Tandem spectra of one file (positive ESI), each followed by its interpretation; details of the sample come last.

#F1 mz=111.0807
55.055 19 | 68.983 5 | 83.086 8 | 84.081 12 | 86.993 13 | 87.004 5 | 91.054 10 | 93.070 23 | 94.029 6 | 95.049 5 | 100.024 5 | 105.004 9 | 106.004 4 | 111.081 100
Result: Losses from the precursor: H2O to 93.070, CO to 83.086. By mass alone: 95.049 C6H7O+, 93.070 C7H9+, 83.086 C6H11+. Retention time: 121 s.

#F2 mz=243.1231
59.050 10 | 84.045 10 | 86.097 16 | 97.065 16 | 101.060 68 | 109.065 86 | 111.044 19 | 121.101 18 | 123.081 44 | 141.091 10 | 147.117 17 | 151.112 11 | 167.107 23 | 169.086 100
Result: Losses from the precursor: C6H10O4 to 97.065. By mass alone: 169.086 C9H13O3+, 167.107 C10H15O2+, 151.112 C10H15O+, 141.091 C8H13O2+, 121.101 C9H13+, 111.044 C6H7O2+, 109.065 C7H9O+, 101.060 C5H9O2+, 97.065 C6H9O+, 86.097 C5H12N+, 84.045 C4H6NO+, 59.050 C3H7O+. Possible markers: 86.097 (leucine or isoleucine immonium). Retention time: 145 s.

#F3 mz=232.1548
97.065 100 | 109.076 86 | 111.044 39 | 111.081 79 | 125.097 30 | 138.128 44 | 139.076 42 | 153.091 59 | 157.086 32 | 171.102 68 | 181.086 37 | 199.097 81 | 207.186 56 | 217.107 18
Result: Best ion formula, uncertain: C11H22NO4+. Retention time: 131 s.
Peak assignments: 171.102: C9H15O3+ loss of C2H7NO; 157.086: C8H13O3+ loss of C3H9NO; 153.091: C9H13O2+ loss of C2H9NO2; 139.076: C8H11O2+ loss of C3H11NO2; 125.097: C8H13O+; 111.081: C7H11O+; 111.044: C6H7O2+; 97.065: C6H9O+

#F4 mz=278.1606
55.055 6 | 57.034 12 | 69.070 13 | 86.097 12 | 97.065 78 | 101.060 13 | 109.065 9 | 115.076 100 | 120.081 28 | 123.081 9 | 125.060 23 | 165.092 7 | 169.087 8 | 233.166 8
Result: Composition C12H24NO6+; not identified further. This scan alone may not settle the call. Retention time: 122 s.
Peak assignments: 169.087: C9H13O3+; 165.092: C10H13O2+; 125.060: C7H9O2+; 115.076: C6H11O2+; 109.065: C7H9O+; 101.060: C5H9O2+; 97.065: C6H9O+; 69.070: C5H9+; 57.034: C3H5O+; 55.055: C4H7+

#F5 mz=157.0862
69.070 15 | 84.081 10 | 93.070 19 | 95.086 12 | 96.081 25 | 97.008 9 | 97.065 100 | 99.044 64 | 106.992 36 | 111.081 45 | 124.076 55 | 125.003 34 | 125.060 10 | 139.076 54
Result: Losses from the precursor: H2O to 139.076, CH2O2 to 111.081, C2H4O2 to 97.065, CH2O2 + H2O to 93.070. By mass alone: 139.076 C8H11O2+, 125.060 C7H9O2+, 111.081 C7H11O+, 99.044 C5H7O2+, 97.065 C6H9O+, 96.081 C6H10N+, 95.086 C7H11+, 93.070 C7H9+, 84.081 C5H10N+, 69.070 C5H9+. Retention time: 133 s.

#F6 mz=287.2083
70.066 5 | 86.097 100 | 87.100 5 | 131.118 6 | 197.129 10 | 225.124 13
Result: Ranked ion formulas (unconfirmed): C13H27N4O3+ 0.80. Top candidate: [M+H]+ of C13H26N4O3. If C13H27N4O3+: peaks explained: 197.129 C10H17N2O2+, 131.118 C6H15N2O+, 86.097 C5H12N+, 70.066 C4H8N+. Retention time: 116 s.

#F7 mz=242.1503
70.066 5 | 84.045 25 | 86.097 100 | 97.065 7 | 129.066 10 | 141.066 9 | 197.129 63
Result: Tentatively CC(C)CC1NC(=O)C(CCC(N)=O)NC1=O or a related isomer (C11H19N3O3, [M+H]+). Likely class: Carboxylic acids and derivatives. Retention time: 114 s.
Chance of each structure for C11H19N3O3 [M+H]+: CC(C)CC1NC(=O)C(CCC(N)=O)NC1=O 0.50; CC(C)CC(NC(=O)C1CCC(=O)N1)C(N)=O 0.14; none of these 0.36
Peak assignments: 197.129: C10H17N2O2+ loss of CH3NO; 141.066: C6H9N2O2+; 129.066: C5H9N2O2+; 97.065: C6H9O+; 86.097: C5H12N+; 84.045: C4H6NO+; 70.066: C4H8N+

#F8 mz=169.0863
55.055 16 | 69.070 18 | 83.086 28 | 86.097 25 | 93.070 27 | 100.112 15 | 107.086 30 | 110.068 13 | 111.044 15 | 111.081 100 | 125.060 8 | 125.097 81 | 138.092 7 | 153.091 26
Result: Losses from the precursor: CO2 to 125.097, C3H2O3 to 83.086. By mass alone: 125.097 C8H13O+, 125.060 C7H9O2+, 111.081 C7H11O+, 111.044 C6H7O2+, 107.086 C8H11+, 93.070 C7H9+, 83.086 C6H11+, 69.070 C5H9+. Retention time: 130 s.

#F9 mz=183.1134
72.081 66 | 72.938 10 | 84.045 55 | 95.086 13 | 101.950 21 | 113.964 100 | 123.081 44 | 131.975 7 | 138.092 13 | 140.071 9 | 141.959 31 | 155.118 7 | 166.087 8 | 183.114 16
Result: Composition C9H15N2O2+; not identified further. This scan alone may not settle the call. Retention time: 119 s.
Peak assignments: 183.114: C9H15N2O2+ precursor; 166.087: C9H12NO2+ loss of NH3; 155.118: C8H15N2O+ loss of CO; 140.071: C7H10NO2+ loss of C2H5N; 138.092: C8H12NO+ loss of CH3NO; 95.086: C7H11+ loss of C2H4N2O2; 84.045: C4H6NO+ loss of C5H9NO; 72.081: C4H10N+

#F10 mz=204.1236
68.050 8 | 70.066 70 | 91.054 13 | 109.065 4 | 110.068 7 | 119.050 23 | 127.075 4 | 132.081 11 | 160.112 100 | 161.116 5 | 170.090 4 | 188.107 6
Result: Composition C9H18NO4+; not identified further. This scan alone may not settle the call. Retention time: 114 s.
Peak assignments: 127.075: C7H11O2+ loss of C2H7NO2; 119.050: C8H7O+ loss of CH11NO3; 109.065: C7H9O+ loss of C2H9NO3; 91.054: C7H7+

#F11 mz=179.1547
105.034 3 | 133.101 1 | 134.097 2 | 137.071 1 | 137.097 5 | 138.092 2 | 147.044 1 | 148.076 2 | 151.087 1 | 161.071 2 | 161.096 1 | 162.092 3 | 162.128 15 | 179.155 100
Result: Best ion formula, uncertain: C11H19N2+. Retention time: 134 s.
Peak assignments: 179.155: C11H19N2+ precursor; 162.128: C11H16N+ loss of NH3; 134.097: C9H12N+ loss of C2H7N; 133.101: C10H13+ loss of CH6N2

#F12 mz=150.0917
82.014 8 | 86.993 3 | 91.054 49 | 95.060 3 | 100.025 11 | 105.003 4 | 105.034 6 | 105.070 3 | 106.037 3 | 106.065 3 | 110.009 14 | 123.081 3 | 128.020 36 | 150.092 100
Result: Composition C9H12NO+; not identified further. Retention time: 135 s.

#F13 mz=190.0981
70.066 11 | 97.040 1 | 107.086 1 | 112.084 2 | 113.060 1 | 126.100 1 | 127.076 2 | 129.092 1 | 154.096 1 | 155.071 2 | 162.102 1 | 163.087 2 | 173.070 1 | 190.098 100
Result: Best ion formula, uncertain: C10H12N3O+. Possibly formed in the source. Retention time: 121 s.
Peak assignments: 190.098: C10H12N3O+ precursor; 163.087: C9H11N2O+ loss of HCN; 162.102: C9H12N3+ loss of CO; 107.086: C8H11+ loss of C2HN3O; 97.040: C4H5N2O+ loss of C6H7N; 70.066: C4H8N+

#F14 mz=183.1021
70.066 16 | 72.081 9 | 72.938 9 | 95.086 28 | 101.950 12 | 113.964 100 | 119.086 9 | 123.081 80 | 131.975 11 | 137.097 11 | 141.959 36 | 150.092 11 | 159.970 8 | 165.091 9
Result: Losses from the precursor: CH2O2 to 137.097. By mass alone: 137.097 C9H13O+, 119.086 C9H11+, 95.086 C7H11+, 72.081 C4H10N+. Retention time: 128 s.

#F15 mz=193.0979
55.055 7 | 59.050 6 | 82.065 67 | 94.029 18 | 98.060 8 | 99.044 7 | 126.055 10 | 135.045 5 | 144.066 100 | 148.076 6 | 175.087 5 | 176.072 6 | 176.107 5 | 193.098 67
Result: Best ion formula, uncertain: C10H13N2O2+. Retention time: 134 s.

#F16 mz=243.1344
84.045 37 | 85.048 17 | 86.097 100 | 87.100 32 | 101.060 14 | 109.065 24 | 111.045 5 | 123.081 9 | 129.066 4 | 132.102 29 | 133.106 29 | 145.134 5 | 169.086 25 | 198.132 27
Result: Likely formula C11H18N2O4 ([M+H]+, ion C11H19N2O4+). Likely class: Carboxylic acids and derivatives. Retention time: 136 s.
Peak assignments: 169.086: C9H13O3+ loss of C2H6N2O; 145.134: C7H17N2O+ loss of C4H2O3; 132.102: C6H14NO2+; 129.066: C5H9N2O2+; 111.045: C6H7O2+; 109.065: C7H9O+; 101.060: C5H9O2+; 86.097: C5H12N+; 84.045: C4H6NO+

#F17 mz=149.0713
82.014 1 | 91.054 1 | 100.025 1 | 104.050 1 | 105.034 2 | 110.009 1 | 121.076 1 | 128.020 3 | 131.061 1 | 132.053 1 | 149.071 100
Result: Composition C8H9N2O+; not identified further. This scan alone may not settle the call. Retention time: 139 s.

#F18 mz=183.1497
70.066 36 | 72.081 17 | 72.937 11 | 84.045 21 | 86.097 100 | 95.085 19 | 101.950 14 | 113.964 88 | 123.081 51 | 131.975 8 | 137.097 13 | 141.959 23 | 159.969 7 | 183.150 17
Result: Best ion formula, uncertain: C10H19N2O+. Retention time: 122 s.
Peak assignments: 183.150: C10H19N2O+ precursor; 137.097: C9H13O+ loss of CH6N2; 95.085: C7H11+ loss of C3H8N2O; 86.097: C5H12N+ loss of C5H7NO; 84.045: C4H6NO+ loss of C6H13N; 72.081: C4H10N+; 70.066: C4H8N+

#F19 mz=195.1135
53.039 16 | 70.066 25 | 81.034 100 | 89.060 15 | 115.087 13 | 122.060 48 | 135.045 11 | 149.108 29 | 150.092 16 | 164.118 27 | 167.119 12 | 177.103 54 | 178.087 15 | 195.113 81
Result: Likely formula C10H14N2O2 ([M+H]+, ion C10H15N2O2+). Retention time: 119 s.
Peak assignments: 195.113: C10H15N2O2+ precursor; 178.087: C10H12NO2+ loss of NH3; 177.103: C10H13N2O+ loss of H2O; 167.119: C9H15N2O+ loss of CO; 150.092: C9H12NO+ loss of CH3NO; 149.108: C9H13N2+ loss of CH2O2; 135.045: C8H7O2+ loss of C2H8N2; 122.060: C7H8NO+ loss of C3H7NO; 115.087: C5H11N2O+ loss of C5H4O; 81.034: C5H5O+; 70.066: C4H8N+; 53.039: C4H5+

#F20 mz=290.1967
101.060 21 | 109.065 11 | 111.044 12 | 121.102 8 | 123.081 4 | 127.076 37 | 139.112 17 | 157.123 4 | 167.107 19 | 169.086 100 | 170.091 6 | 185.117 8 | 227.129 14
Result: Best ion formula, uncertain: C14H28NO5+. Much of the strong signal is not assigned to this ion. Retention time: 116 s.

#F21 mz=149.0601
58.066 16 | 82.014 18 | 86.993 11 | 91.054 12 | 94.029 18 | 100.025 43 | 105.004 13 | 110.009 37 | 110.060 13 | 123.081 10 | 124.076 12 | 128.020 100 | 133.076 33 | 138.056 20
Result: Composition C9H9O2+; not identified further. This scan alone may not settle the call. Much of the strong signal is not assigned to this ion. Retention time: 130 s.

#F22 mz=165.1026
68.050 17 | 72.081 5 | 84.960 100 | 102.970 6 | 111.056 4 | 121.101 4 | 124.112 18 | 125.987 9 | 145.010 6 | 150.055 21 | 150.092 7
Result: Best ion formula, uncertain: C9H13N2O+. This scan alone may not settle the call. Much of the strong signal is not assigned to this ion. Retention time: 129 s.

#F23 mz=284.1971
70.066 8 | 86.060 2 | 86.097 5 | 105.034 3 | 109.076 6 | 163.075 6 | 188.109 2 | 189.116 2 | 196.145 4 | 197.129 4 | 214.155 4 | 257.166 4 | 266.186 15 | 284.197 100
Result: Best ion formula, uncertain: C14H26N3O3+. This scan alone may not settle the call. Retention time: 118 s.
Peak assignments: 284.197: C14H26N3O3+ precursor; 266.186: C14H24N3O2+ loss of H2O; 214.155: C10H20N3O2+ loss of C4H6O; 197.129: C10H17N2O2+ loss of C4H9NO; 196.145: C10H18N3O+ loss of C4H8O2; 189.116: C12H15NO+•; 109.076: C6H9N2+; 105.034: C7H5O+; 86.097: C5H12N+; 86.060: C4H8NO+; 70.066: C4H8N+

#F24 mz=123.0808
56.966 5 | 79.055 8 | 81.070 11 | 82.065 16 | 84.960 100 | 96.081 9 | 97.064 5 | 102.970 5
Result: Best ion formula, uncertain: C8H11O+. This scan alone may not settle the call. Much of the strong signal is not assigned to this ion. Retention time: 127 s.

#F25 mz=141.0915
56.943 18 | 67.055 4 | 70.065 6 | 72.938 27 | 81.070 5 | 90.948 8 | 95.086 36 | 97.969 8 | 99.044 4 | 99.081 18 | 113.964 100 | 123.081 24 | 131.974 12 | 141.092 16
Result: Likely formula C8H12O2 ([M+H]+, ion C8H13O2+). Much of the strong signal is not assigned to this ion. Retention time: 126 s.

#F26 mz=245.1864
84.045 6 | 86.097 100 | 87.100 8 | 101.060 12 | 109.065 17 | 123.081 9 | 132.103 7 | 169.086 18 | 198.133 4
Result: Tentatively Leucylleucine, CC(C)CC(N)C(=O)NC(CC(C)C)C(=O)O or a related isomer (C12H24N2O3, [M+H]+). Likely class: Carboxylic acids and derivatives. Retention time: 135 s.
Peak assignments: 132.103: C6H14NO2+; 109.065: C7H9O+; 101.060: C5H9O2+; 86.097: C5H12N+; 84.045: C4H6NO+

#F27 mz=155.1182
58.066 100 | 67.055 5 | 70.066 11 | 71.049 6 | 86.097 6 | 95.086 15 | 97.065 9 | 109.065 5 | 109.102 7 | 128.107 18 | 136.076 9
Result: Likely formula C8H14N2O ([M+H]+, ion C8H15N2O+). Retention time: 120 s.
Peak assignments: 128.107: C7H14NO+ loss of HCN; 109.065: C7H9O+ loss of CH6N2; 97.065: C6H9O+ loss of C2H6N2; 95.086: C7H11+ loss of CH4N2O; 86.097: C5H12N+ loss of C3H3NO; 71.049: C4H7O+ loss of C4H8N2; 70.066: C4H8N+ loss of C4H7NO; 67.055: C5H7+ loss of C3H8N2O; 58.066: C3H8N+ loss of C5H7NO

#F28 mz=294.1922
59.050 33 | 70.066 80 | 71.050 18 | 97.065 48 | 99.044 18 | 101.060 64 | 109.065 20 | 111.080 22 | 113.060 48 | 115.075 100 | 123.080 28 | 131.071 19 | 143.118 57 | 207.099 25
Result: Best ion formula, uncertain: C13H28NO6+. This scan alone may not settle the call. Retention time: 131 s.
Peak assignments: 131.071: C6H11O3+; 115.075: C6H11O2+; 113.060: C6H9O2+; 111.080: C7H11O+; 109.065: C7H9O+; 101.060: C5H9O2+; 99.044: C5H7O2+; 97.065: C6H9O+; 71.050: C4H7O+; 59.050: C3H7O+

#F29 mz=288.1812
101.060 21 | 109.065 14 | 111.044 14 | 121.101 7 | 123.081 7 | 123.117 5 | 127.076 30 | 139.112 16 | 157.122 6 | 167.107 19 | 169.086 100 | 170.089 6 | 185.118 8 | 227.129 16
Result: Likely formula C14H22O5 ([M+NH4]+, ion C14H26NO5+). Retention time: 141 s.
Peak assignments: 227.129: C12H19O4+ loss of C2H7NO; 185.118: C10H17O3+; 169.086: C9H13O3+; 167.107: C10H15O2+; 157.122: C9H17O2+; 139.112: C9H15O+; 127.076: C7H11O2+; 123.117: C9H15+; 121.101: C9H13+; 111.044: C6H7O2+; 109.065: C7H9O+; 101.060: C5H9O2+

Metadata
Organism or sample type: Homo sapiens
Mass spectrometer: Q Exactive
Treatment: peroxymonosulfate bleaching
Material: tooth crown (enamel and dentin)
Method: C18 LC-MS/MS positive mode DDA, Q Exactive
Project: phase 3 300 human teeth samples
Keywords: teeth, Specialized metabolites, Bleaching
